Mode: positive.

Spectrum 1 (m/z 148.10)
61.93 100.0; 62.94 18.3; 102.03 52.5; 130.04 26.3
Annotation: Likely inorganic or metal-containing ion. A better scan would help confirm this. It comes off at 196 s.

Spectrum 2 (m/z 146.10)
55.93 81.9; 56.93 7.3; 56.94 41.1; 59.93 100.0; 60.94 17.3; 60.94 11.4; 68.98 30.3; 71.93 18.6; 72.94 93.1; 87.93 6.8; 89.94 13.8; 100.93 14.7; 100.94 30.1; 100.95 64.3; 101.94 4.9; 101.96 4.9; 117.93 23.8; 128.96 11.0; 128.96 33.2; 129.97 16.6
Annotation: Likely inorganic or metal-containing ion. A better scan would help confirm this. It comes off at 196 s.

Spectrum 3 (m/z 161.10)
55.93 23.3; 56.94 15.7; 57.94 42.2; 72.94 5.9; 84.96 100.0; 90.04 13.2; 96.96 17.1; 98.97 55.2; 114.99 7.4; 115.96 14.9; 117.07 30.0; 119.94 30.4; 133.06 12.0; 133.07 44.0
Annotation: Likely inorganic or metal-containing ion. A better scan would help confirm this. It comes off at 196 s.

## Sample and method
Mass spectrometer: ABI Sciex 5600 TripleTOF
Run type: standard
Sample: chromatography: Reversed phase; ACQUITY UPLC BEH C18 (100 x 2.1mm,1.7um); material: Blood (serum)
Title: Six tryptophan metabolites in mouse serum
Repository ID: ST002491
